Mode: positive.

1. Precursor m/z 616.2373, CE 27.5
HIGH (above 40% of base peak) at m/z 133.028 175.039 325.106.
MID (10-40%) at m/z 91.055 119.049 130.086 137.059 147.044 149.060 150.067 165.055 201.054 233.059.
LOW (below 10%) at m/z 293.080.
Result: Tentative composition C31H38NO12+.
Fragment ions: 91.055 = C7H7+; 119.049 = C8H7O+; 130.086 = C6H12NO2+; 133.028 = C8H5O2+; 137.059 = C8H9O2+; 147.044 = C9H7O2+; 149.060 = C9H9O2+; 150.067 = C9H10O2+•; 165.055 = C9H9O3+; 175.039 = C10H7O3+; 201.054 = C12H9O3+; 233.059 = C16H9O2+; 325.106 = C19H17O5+

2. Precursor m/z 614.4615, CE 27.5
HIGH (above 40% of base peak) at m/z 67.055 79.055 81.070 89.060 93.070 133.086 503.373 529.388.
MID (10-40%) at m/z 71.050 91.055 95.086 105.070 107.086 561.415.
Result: Ion C34H64NO8+, likely [M+NH4]+ of C34H60O8; structure open.
Fragment ions: 67.055 = C5H7+; 71.050 = C4H7O+; 79.055 = C6H7+; 81.070 = C6H9+; 91.055 = C7H7+; 93.070 = C7H9+; 95.086 = C7H11+; 105.070 = C8H9+; 107.086 = C8H11+; 503.373 = C31H51O5+ (loss of C3H13NO3); 529.388 = C33H53O5+ (loss of CH11NO3); 561.415 = C34H57O6+ (loss of 2 H2O + NH3)

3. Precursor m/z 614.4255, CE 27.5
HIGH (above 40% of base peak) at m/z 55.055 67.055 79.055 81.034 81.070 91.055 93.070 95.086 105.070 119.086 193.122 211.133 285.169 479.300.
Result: Ion C33H60NO9+, likely [M+NH4]+ of C33H56O9; structure open.
Fragment ions: 55.055 = C4H7+; 67.055 = C5H7+; 79.055 = C6H7+; 81.034 = C5H5O+; 81.070 = C6H9+; 91.055 = C7H7+; 93.070 = C7H9+; 95.086 = C7H11+; 105.070 = C8H9+; 119.086 = C9H11+; 193.122 = C12H17O2+; 211.133 = C12H19O3+; 285.169 = C15H25O5+

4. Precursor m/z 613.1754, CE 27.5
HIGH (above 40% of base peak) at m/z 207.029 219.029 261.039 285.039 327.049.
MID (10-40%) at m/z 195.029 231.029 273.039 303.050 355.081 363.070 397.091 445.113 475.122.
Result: Not annotated.

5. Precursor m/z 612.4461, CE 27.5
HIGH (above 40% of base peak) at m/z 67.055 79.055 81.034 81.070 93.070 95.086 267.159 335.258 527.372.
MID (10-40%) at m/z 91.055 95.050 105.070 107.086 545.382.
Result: Ion C34H62NO8+, likely [M+NH4]+ of C34H58O8; structure open.
Fragment ions: 67.055 = C5H7+; 79.055 = C6H7+; 81.034 = C5H5O+; 81.070 = C6H9+; 91.055 = C7H7+; 93.070 = C7H9+; 95.050 = C6H7O+; 95.086 = C7H11+; 105.070 = C8H9+; 107.086 = C8H11+; 267.159 = C15H23O4+; 335.258 = C21H35O3+

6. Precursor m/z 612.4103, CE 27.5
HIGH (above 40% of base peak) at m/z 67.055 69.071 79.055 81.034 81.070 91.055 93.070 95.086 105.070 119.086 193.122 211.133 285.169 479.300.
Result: Tentative composition C33H58NO9+.
Fragment ions: 67.055 = C5H7+; 69.071 = C5H9+; 79.055 = C6H7+; 81.034 = C5H5O+; 81.070 = C6H9+; 91.055 = C7H7+; 93.070 = C7H9+; 95.086 = C7H11+; 105.070 = C8H9+; 119.086 = C9H11+; 193.122 = C12H17O2+; 211.133 = C12H19O3+; 479.300 = C27H43O7+ (loss of C6H15NO2)

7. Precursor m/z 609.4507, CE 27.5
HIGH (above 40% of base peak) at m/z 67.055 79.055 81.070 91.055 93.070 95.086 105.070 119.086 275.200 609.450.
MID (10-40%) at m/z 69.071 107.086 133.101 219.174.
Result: Tentative composition C39H61O5+.
Fragment ions: 67.055 = C5H7+; 69.071 = C5H9+; 79.055 = C6H7+; 81.070 = C6H9+; 91.055 = C7H7+; 93.070 = C7H9+; 95.086 = C7H11+; 105.070 = C8H9+; 107.086 = C8H11+; 119.086 = C9H11+; 133.101 = C10H13+; 219.174 = C15H23O+; 275.200 = C18H27O2+; 609.450 = C39H61O5+ precursor

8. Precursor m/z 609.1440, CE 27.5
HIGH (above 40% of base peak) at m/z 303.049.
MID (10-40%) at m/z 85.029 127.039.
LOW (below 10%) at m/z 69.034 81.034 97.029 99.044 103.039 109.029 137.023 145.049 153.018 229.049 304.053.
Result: [M+H]+ of C27H28O16; a weak lead is CC(O)(CC(=O)O)CC(=O)OCC1OC(Oc2c(-c3ccc(O)c(O)c3)oc3cc(O)cc(O)c3c2=O)C(O)C(O)C1O or something close to it.
Fragment ions: 69.034 = C4H5O+; 81.034 = C5H5O+; 85.029 = C4H5O2+; 97.029 = C5H5O2+; 99.044 = C5H7O2+; 103.039 = C4H7O3+; 109.029 = C6H5O2+; 127.039 = C6H7O3+; 145.049 = C6H9O4+; 229.049 = C13H9O4+; 303.049 = C15H11O7+
Structure candidates for C27H28O16 [M+H]+, most likely first: CC(O)(CC(=O)O)CC(=O)OCC1OC(Oc2c(-c3ccc(O)c(O)c3)oc3cc(O)cc(O)c3c2=O)C(O)C(O)C1O 34%; none of these 66%

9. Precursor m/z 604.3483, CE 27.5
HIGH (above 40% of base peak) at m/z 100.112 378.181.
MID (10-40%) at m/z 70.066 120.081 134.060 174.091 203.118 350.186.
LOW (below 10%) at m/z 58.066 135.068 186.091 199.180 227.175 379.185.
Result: Tentative composition C34H46N5O5+.
Fragment ions: 58.066 = C3H8N+; 70.066 = C4H8N+; 100.112 = C6H14N+; 120.081 = C8H10N+; 134.060 = C8H8NO+; 174.091 = C11H12NO+; 186.091 = C12H12NO+; 199.180 = C11H23N2O+; 203.118 = C12H15N2O+; 227.175 = C12H23N2O2+; 350.186 = C21H24N3O2+; 378.181 = C22H24N3O3+

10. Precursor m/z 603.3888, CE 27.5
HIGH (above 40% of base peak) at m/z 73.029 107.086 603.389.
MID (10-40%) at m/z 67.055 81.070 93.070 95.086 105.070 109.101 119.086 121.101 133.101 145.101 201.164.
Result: Ion C35H55O8+, likely [M+H]+ of C35H54O8; structure open.
Fragment ions: 67.055 = C5H7+; 73.029 = C3H5O2+; 81.070 = C6H9+; 93.070 = C7H9+; 95.086 = C7H11+; 105.070 = C8H9+; 107.086 = C8H11+; 109.101 = C8H13+; 119.086 = C9H11+; 121.101 = C9H13+; 133.101 = C10H13+; 145.101 = C11H13+; 201.164 = C15H21+; 603.389 = C35H55O8+ precursor

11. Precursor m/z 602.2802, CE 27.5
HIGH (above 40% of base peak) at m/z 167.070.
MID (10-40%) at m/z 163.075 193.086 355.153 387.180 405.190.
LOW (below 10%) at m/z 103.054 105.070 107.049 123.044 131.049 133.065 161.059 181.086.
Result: [M+NH4]+ of C28H40O13; a weak lead is COc1cc(CC(CO)C(COC2OC(CO)C(O)C(O)C2O)Cc2cc(OC)c(O)c(OC)c2)cc(OC)c1O or something close to it. Class: Lignan glycosides.
Fragment ions: 105.070 = C8H9+; 107.049 = C7H7O+; 123.044 = C7H7O2+; 131.049 = C9H7O+; 133.065 = C9H9O+; 161.059 = C10H9O2+; 163.075 = C10H11O2+; 167.070 = C9H11O3+; 181.086 = C10H13O3+; 193.086 = C11H13O3+; 405.190 = C22H29O7+ (loss of C6H15NO6)
Structure candidates for C28H40O13 [M+NH4]+, most likely first: COc1cc(CC(CO)C(COC2OC(CO)C(O)C(O)C2O)Cc2cc(OC)c(O)c(OC)c2)cc(OC)c1O 23%; COCC(Cc1cc(OC)c(O)c(OC)c1)C(COC1OC(CO)C(O)C(O)C1O)Cc1cc(O)c(O)c(OC)c1 4%; COc1cc(CC(CO)C(CO)Cc2cc(OC)c(OC3OC(CO)C(O)C(O)C3O)c(OC)c2)cc(OC)c1O 3%; none of these 70%

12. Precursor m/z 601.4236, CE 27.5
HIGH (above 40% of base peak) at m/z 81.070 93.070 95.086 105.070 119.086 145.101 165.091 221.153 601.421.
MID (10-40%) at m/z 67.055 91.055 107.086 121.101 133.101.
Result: Ranked ion formulas (unconfirmed): C40H57O4+ (91% of fragment height). If right, neutral C40H56O4, [M+H]+. If C40H57O4+: main product ions: 221.153 C14H21O2+, 165.091 C10H13O2+, 145.101 C11H13+, 133.101 C10H13+, 121.101 C9H13+, 119.086 C9H11+, 107.086 C8H11+, 105.070 C8H9+, 95.086 C7H11+, 93.070 C7H9+, 91.055 C7H7+, 81.070 C6H9+, 67.055 C5H7+.

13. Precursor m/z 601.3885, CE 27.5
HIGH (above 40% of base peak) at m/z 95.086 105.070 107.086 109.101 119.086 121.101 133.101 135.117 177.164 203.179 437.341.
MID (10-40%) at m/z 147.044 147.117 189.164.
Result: Ion C39H53O5+, likely [M+H]+ of C39H52O5; structure open.
Fragment ions: 95.086 = C7H11+; 105.070 = C8H9+; 107.086 = C8H11+; 109.101 = C8H13+; 119.086 = C9H11+; 121.101 = C9H13+; 133.101 = C10H13+; 135.117 = C10H15+; 147.044 = C9H7O2+; 147.117 = C11H15+; 177.164 = C13H21+; 189.164 = C14H21+; 203.179 = C15H23+; 437.341 = C30H45O2+ (loss of C9H8O3)
Structure candidates, most likely first: 3-O-cis-Coumaroylmaslinic acid, CC1(C)CCC2(C(=O)O)CCC3(C)C(=CCC4C5(C)CC(O)C(OC(=O)C=Cc6ccc(O)cc6)C(C)(C)C5CCC43C)C2C1 as [M+H-H2O]+ 6%; CC1(C)CCC23CCC4(C)C5(C)CCC6C(C)(C)C(OC(=O)C=Cc7ccc(O)cc7)CCC6(C)C5C=CC4(OC2=O)C3C1 as [M+H]+ (in silico) 6%; CC1CCC2(C(=O)O)CCC3(C)C(=CCC4C5(C)CC(O)C(OC(=O)C=Cc6ccc(O)cc6)C(C)(C)C5CCC43C)C2C1C as [M+H-H2O]+ 5%; none of these 83%

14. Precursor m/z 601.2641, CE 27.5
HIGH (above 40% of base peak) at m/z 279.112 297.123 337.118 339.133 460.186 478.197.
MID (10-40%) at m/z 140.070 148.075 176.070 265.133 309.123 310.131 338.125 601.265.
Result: Fragments with one fitting formula: 148.075 C9H10NO+, 140.070 C7H10NO2+.

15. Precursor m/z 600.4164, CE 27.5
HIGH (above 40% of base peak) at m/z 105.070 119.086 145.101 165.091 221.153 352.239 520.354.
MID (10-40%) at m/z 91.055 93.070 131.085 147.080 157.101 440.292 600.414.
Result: Fragments with one fitting formula: 157.101 C12H13+, 147.080 C10H11O+, 145.101 C11H13+, 131.085 C10H11+, 119.086 C9H11+, 105.070 C8H9+, 93.070 C7H9+, 91.055 C7H7+. Commonly read as 91.055 (benzyl or tropylium), though other structures fit. Ranked ion formulas (unconfirmed): C36H59NO4P+ (96% of fragment height).

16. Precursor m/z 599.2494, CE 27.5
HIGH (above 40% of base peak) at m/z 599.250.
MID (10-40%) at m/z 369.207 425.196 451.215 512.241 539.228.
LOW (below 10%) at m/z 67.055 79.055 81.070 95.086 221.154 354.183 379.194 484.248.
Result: Fragments with one fitting formula: 95.086 C7H11+, 81.070 C6H9+, 79.055 C6H7+.

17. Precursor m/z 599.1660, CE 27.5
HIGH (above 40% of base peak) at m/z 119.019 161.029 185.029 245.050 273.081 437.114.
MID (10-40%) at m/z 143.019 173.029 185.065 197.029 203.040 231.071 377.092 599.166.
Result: Losses from the precursor: C6H10O5 to 437.114.

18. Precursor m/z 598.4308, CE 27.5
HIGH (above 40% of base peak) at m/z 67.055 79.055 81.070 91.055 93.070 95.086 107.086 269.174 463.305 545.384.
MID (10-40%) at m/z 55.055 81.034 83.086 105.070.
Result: Ion C33H60NO8+, likely [M+NH4]+ of C33H56O8; structure open.
Fragment ions: 55.055 = C4H7+; 67.055 = C5H7+; 79.055 = C6H7+; 81.034 = C5H5O+; 81.070 = C6H9+; 83.086 = C6H11+; 91.055 = C7H7+; 93.070 = C7H9+; 95.086 = C7H11+; 105.070 = C8H9+; 107.086 = C8H11+; 269.174 = C15H25O4+; 545.384 = C33H53O6+ (loss of 2 H2O + NH3)

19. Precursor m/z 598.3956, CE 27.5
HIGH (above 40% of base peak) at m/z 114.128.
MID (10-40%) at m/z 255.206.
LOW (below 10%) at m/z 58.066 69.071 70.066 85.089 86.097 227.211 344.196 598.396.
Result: [M+H]+ of C33H51N5O5; a weak lead is Mauritine D, CCC(C)C1NC(=O)C2C(CCN2C(=O)C(CC(C)C)NC(=O)C(C(C)CC)N(C)C)Oc2ccc(cc2)C=CNC1=O or something close to it. Class: Carboxylic acids and derivatives.
Fragment ions: 114.128 = C7H16N+; 255.206 = C14H27N2O2+; 344.196 = C19H26N3O3+; 598.396 = C33H52N5O5+ precursor
Structure candidates for C33H51N5O5 [M+H]+, most likely first: Mauritine D, CCC(C)C1NC(=O)C2C(CCN2C(=O)C(CC(C)C)NC(=O)C(C(C)CC)N(C)C)Oc2ccc(cc2)C=CNC1=O 66%; none of these 34%

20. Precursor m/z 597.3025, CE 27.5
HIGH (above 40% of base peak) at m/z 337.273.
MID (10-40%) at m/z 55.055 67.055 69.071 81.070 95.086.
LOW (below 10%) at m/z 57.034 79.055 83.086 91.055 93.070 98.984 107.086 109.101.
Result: A weak lead: LPI 18:2, C27H49O12P, [M+H]+.
Fragment ions: 55.055 = C4H7+; 57.034 = C3H5O+; 67.055 = C5H7+; 69.071 = C5H9+; 79.055 = C6H7+; 81.070 = C6H9+; 83.086 = C6H11+; 91.055 = C7H7+; 93.070 = C7H9+; 95.086 = C7H11+; 98.984 = H4O4P+; 107.086 = C8H11+; 109.101 = C8H13+; 337.273 = C21H37O3+

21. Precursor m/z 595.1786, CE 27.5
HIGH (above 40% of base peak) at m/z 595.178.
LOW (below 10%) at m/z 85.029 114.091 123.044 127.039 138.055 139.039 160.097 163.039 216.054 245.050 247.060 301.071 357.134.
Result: Fragments with one fitting formula: 160.097 C7H14NO3+, 139.039 C7H7O3+, 138.055 C7H8NO2+, 127.039 C6H7O3+, 123.044 C7H7O2+, 114.091 C6H12NO+.

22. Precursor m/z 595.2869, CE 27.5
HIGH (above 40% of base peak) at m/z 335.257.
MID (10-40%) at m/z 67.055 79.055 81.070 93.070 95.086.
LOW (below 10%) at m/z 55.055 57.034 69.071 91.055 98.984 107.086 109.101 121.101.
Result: A weak lead: LPI 18:3, C27H47O12P, [M+H]+.
Fragment ions: 55.055 = C4H7+; 57.034 = C3H5O+; 67.055 = C5H7+; 69.071 = C5H9+; 79.055 = C6H7+; 81.070 = C6H9+; 91.055 = C7H7+; 93.070 = C7H9+; 95.086 = C7H11+; 98.984 = H4O4P+; 107.086 = C8H11+; 109.101 = C8H13+; 121.101 = C9H13+; 335.257 = C21H35O3+

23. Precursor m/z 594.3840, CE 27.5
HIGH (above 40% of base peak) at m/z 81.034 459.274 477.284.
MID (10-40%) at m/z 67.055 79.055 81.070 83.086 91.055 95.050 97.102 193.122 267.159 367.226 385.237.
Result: Fragments with one fitting formula: 97.102 C7H13+, 95.050 C6H7O+, 91.055 C7H7+, 83.086 C6H11+, 81.070 C6H9+, 81.034 C5H5O+, 79.055 C6H7+. Commonly read as 91.055 (benzyl or tropylium), though other structures fit.

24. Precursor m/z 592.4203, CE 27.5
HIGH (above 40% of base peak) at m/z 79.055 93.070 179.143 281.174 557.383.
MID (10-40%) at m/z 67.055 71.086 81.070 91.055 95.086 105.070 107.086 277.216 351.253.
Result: Tentative composition C34H58NO7+.
Fragment ions: 67.055 = C5H7+; 71.086 = C5H11+; 79.055 = C6H7+; 81.070 = C6H9+; 91.055 = C7H7+; 93.070 = C7H9+; 95.086 = C7H11+; 105.070 = C8H9+; 107.086 = C8H11+; 179.143 = C12H19O+; 277.216 = C18H29O2+; 281.174 = C16H25O4+; 351.253 = C21H35O4+; 557.383 = C34H53O6+ (loss of H2O + NH3)

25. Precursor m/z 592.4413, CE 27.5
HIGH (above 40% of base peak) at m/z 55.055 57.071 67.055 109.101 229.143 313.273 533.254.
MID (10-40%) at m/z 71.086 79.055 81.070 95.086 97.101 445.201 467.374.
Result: Ion C31H62NO9+, likely [M+NH4]+ of C31H58O9; structure open.
Fragment ions: 55.055 = C4H7+; 57.071 = C4H9+; 67.055 = C5H7+; 71.086 = C5H11+; 79.055 = C6H7+; 81.070 = C6H9+; 95.086 = C7H11+; 97.101 = C7H13+; 109.101 = C8H13+; 229.143 = C12H21O4+; 467.374 = C28H51O5+ (loss of C3H11NO4)

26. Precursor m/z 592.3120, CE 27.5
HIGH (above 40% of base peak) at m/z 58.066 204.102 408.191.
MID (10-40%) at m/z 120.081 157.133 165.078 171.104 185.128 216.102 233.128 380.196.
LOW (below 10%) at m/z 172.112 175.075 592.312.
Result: Ion C32H42N5O6+, likely [M+H]+ of C32H41N5O6; structure open. Class: Carboxylic acids and derivatives.
Fragment ions: 58.066 = C3H8N+; 120.081 = C8H10N+; 157.133 = C8H17N2O+; 165.078 = C7H9N4O+; 171.104 = C12H13N+•; 172.112 = C12H14N+; 175.075 = C11H11O2+; 185.128 = C9H17N2O2+; 204.102 = C12H14NO2+; 216.102 = C13H14NO2+; 233.128 = C13H17N2O2+; 380.196 = C22H26N3O3+; 408.191 = C23H26N3O4+ (loss of C9H16N2O2); 592.312 = C32H42N5O6+ precursor
Structure candidates for C32H41N5O6 [M+H]+, most likely first: Nummularine B, CNC(C)C(=O)NC(C(=O)N1CCC2Oc3ccc(OC)c(c3)C=CNC(=O)C(Cc3ccccc3)NC(=O)C21)C(C)C 38%; CNC(C)C(=O)NC(C(=O)N1CCC2Oc3ccc(c(OC)c3)C=CNC(=O)C(Cc3ccccc3)NC(=O)C21)C(C)C 12%; COc1ccc2cc1C=CNC(=O)C(Cc1ccccc1)NC(=O)C1C(CCN1C(=O)C(NC(=O)CN(C)C)C(C)C)O2 6%; none of these 44%

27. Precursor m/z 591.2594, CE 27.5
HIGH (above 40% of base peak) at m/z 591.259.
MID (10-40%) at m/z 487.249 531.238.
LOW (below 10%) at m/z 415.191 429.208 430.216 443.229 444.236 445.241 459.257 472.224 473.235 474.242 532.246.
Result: Tentative composition C35H35N4O5+.
Fragment ions: 429.208 = C29H25N4+ (loss of C6H10O5); 445.241 = C32H31NO+•; 459.257 = C33H33NO+•; 472.224 = C28H30N3O4+ (loss of C7H5NO); 473.235 = C31H29N4O+ (loss of C4H6O4); 531.238 = C33H31N4O3+ (loss of C2H4O2); 532.246 = C33H32N4O3+•; 591.259 = C35H35N4O5+ precursor
Structure candidates for C35H34N4O5 [M+H]+, most likely first: C=CC1=C(C)C2=NC1=CC1=NC(=Cc3[nH]c(c(=C(O)CC(=O)OC)c3C)=CC3=NC(=C2)C(C)=C3CCC(=O)O)C(C=C)=C1C 7%; C=Cc1c(C)c2cc3nc(c4c5nc(cc6[nH]c(cc1[nH]2)c(C)c6CC)C(C)=C5C(=O)OC(=O)C4)C1(CC1CC(=O)O)C3C 5%; none of these 88%

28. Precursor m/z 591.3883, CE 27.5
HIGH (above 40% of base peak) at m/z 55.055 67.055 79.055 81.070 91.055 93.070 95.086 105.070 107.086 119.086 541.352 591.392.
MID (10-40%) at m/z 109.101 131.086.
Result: Ion C34H55O8+, likely [M+H]+ of C34H54O8; structure open.
Fragment ions: 55.055 = C4H7+; 67.055 = C5H7+; 79.055 = C6H7+; 81.070 = C6H9+; 91.055 = C7H7+; 93.070 = C7H9+; 95.086 = C7H11+; 105.070 = C8H9+; 107.086 = C8H11+; 109.101 = C8H13+; 119.086 = C9H11+; 131.086 = C10H11+; 541.352 = C33H49O6+ (loss of CH6O2); 591.392 = C34H55O8+ precursor

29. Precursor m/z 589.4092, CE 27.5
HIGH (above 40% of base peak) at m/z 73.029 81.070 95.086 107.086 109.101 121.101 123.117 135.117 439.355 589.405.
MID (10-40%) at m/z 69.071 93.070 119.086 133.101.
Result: Ion C35H57O7+, likely [M+H]+ of C35H56O7; structure open.
Fragment ions: 69.071 = C5H9+; 73.029 = C3H5O2+; 81.070 = C6H9+; 93.070 = C7H9+; 95.086 = C7H11+; 107.086 = C8H11+; 109.101 = C8H13+; 119.086 = C9H11+; 121.101 = C9H13+; 123.117 = C9H15+; 133.101 = C10H13+; 135.117 = C10H15+; 589.405 = C35H57O7+ precursor
Structure candidates for C35H56O7 [M+H]+, most likely first: CC1(C)CCC2(C(=O)O)CCC3(C)C(=CCC4C5(C)CCC(OC6OCC(O)C(O)C6O)C(C)(C)C5CCC43C)C2C1 13%; Sanguisorbin B, CC1CCC2(C(=O)O)CCC3(C)C(=CCC4C5(C)CCC(OC6OCC(O)C(O)C6O)C(C)(C)C5CCC43C)C2C1C 6%; none of these 81%

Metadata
Source given for the study: Ziziphus jujuba
Acquired on: Q Exactive
Title: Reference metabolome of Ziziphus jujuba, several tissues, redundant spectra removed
